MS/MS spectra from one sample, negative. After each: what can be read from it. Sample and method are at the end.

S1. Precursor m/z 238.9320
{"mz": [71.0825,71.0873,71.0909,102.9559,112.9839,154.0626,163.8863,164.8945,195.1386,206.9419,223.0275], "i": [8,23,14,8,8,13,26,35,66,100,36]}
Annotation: Reads as inorganic or metal-containing ion. The spectrum may be mixed. It comes off at 1889 s. CE 21.5.

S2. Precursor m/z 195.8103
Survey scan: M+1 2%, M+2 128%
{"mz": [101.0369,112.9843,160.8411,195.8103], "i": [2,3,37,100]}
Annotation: Reads as inorganic or metal-containing ion. It comes off at 1890 s. CE 21.5.

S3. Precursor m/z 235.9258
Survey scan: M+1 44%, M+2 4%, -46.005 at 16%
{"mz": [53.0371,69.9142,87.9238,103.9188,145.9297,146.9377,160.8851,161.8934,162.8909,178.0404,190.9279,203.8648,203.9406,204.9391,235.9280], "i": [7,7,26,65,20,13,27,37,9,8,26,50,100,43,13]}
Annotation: Reads as inorganic or metal-containing ion. It comes off at 1890 s. CE 21.5.

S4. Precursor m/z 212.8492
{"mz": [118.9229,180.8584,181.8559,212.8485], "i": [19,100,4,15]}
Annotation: Reads as inorganic or metal-containing ion. It comes off at 1890 s. CE 21.5.

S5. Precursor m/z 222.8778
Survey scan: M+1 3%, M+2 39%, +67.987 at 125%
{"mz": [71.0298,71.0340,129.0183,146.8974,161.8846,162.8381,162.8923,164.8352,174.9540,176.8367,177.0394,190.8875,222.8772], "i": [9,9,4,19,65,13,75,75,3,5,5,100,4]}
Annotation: Reads as inorganic or metal-containing ion. It comes off at 1890 s. CE 21.5.

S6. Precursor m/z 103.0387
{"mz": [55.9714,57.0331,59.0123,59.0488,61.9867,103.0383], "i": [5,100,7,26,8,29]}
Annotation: Mass differences fit CO2 to 59.0488, CH2O2 to 57.0331. It comes off at 1890 s. CE 21.5.

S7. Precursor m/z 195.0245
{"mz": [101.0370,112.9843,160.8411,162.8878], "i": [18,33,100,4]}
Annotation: Reads as inorganic or metal-containing ion. The spectrum may be mixed. It comes off at 1890 s. CE 21.5.

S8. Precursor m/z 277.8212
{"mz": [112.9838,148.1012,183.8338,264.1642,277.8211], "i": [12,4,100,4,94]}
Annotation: Reads as inorganic or metal-containing ion. It comes off at 1890 s. CE 21.5.

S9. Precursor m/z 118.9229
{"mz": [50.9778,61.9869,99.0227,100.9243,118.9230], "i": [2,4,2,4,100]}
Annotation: Reads as inorganic or metal-containing ion. The spectrum may be mixed. It comes off at 1891 s. CE 21.5.

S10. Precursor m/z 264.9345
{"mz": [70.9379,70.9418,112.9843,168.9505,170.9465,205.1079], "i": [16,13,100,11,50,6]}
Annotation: Reads as inorganic or metal-containing ion. It comes off at 1891 s. CE 21.5.

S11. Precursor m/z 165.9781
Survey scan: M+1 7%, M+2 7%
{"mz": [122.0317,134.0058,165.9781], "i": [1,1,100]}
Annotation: Reads as inorganic or metal-containing ion. This scan alone may not settle the call. It comes off at 1891 s. CE 21.5.

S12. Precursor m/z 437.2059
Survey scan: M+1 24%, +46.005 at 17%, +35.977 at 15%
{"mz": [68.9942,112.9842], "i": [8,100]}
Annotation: Best ion formula, uncertain: C23H30N2NaO5-. This ion alone may not settle the call. It comes off at 1891 s. CE 21.5.

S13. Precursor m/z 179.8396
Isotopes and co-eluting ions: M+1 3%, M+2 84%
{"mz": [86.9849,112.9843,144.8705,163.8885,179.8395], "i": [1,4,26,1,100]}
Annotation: Reads as inorganic or metal-containing ion. It comes off at 1891 s. CE 21.5.

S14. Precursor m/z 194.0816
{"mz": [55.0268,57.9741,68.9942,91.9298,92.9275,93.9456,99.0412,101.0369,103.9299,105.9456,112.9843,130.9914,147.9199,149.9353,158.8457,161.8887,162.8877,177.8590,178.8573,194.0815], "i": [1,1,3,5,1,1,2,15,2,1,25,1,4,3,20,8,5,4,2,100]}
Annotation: Reads as inorganic or metal-containing ion. This scan alone may not settle the call. The spectrum may be mixed. It comes off at 1892 s. CE 21.5.

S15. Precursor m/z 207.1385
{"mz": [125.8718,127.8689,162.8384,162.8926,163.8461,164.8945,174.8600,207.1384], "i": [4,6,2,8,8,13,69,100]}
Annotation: Reads as inorganic or metal-containing ion. The spectrum may be mixed. It comes off at 1892 s. CE 21.5.

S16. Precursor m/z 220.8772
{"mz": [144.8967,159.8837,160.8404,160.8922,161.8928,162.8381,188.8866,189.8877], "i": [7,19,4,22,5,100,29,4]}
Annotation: Reads as inorganic or metal-containing ion. This scan alone may not settle the call. The spectrum may be mixed. It comes off at 1892 s. CE 21.5.

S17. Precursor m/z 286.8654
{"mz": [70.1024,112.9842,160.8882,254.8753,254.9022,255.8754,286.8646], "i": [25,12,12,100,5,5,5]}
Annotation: Reads as inorganic or metal-containing ion. This scan alone may not settle the call. It comes off at 1892 s. CE 21.5.

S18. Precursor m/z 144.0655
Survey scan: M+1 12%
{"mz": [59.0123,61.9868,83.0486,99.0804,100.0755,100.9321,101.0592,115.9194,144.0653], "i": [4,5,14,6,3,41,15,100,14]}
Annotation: Reads as inorganic or metal-containing ion. It comes off at 1892 s. CE 21.5.

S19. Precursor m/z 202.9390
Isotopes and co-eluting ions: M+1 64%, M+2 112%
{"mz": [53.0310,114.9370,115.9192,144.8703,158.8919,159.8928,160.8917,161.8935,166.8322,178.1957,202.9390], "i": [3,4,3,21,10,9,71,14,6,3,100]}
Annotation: Reads as inorganic or metal-containing ion. It comes off at 1892 s. CE 21.5.

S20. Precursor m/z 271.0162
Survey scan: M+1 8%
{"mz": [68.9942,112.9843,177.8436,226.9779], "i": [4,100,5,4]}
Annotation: Reads as inorganic or metal-containing ion. This scan alone may not settle the call. It comes off at 1893 s. CE 21.5.

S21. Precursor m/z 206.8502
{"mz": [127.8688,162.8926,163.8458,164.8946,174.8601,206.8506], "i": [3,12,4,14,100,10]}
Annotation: Reads as inorganic or metal-containing ion. The spectrum may be mixed. It comes off at 1893 s. CE 21.5.

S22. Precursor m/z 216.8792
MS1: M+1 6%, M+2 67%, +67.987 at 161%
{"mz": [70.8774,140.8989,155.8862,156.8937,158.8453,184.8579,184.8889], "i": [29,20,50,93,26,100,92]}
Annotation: Reads as inorganic or metal-containing ion. It comes off at 1894 s. CE 21.5.

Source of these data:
Species: Solanum lycopersicum
Mass spectrometer: Thermo Q Exactive Plus Orbitrap
Run details: strain: Moneymaker; treatment: hypoxia (48 h waterlogging); extract: isopropanol/chloroform/methanol lipid extraction; method: C30 reversed phase, negative mode; material: roots; chromatography: Reversed phase; Thermo Accucore C30 (150 x 2.1mm,2.6um)
Study: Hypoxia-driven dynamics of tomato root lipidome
